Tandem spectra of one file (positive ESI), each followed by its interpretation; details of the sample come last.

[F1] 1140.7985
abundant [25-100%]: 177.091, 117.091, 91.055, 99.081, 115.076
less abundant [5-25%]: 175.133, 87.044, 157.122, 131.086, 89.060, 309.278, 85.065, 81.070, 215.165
Small ions: 117.091 C6H13O2+, 115.076 C6H11O2+, 99.081 C6H11O+, 91.055 C7H7+, 87.044 C4H7O2+. Often a marker: 91.055 (benzyl or tropylium); isomers are possible. Elutes at 7.6 min.

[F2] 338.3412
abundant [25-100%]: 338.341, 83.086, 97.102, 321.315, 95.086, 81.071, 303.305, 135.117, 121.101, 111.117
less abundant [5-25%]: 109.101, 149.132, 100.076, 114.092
Mass differences fit NH3 to 321.315, H2O + NH3 to 303.305. Ion C22H44NO+, likely [M+H]+ of C22H43NO; structure open. Likely class: Fatty Acyls. (p = 0.98). Elutes at 8.3 min.

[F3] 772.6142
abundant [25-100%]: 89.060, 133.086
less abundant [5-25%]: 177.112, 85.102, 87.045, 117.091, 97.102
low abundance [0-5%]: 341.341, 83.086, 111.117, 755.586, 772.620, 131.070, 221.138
[M+NH4]+ of C40H82O12; probably CCCCCCCCCCCCCCCCCCOCCOCCOCCOCCOCCOCCOCCOCCOCCOCCOCCO or a near isomer. Likely class: Organooxygen compounds. (p = 0.71). Elutes at 8.3 min.
Structure candidates for C40H82O12 [M+NH4]+, most likely first: 0.71 CCCCCCCCCCCCCCCCCCOCCOCCOCCOCCOCCOCCOCCOCCOCCOCCOCCO; 0.29 none of these

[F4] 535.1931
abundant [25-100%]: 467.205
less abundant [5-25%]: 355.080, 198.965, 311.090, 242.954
Ranked ion formulas (unconfirmed): C23H36O12P+ (100% of fragment height). Elutes at 8.9 min.

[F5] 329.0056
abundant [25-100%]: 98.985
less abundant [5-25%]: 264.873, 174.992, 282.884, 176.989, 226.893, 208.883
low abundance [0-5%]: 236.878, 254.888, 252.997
Reads as inorganic or metal-containing ion. (p = 0.80). Elutes at 9.0 min.

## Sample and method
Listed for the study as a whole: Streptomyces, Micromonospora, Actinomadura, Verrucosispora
Acquired on: Q Exactive
Extract: ethyl acetate
Strain: PTE-017
Time: 7 days
Method: Q Exactive, C18, positive mode
Material: bacterial culture crude extract
Medium: medium A1
Dataset: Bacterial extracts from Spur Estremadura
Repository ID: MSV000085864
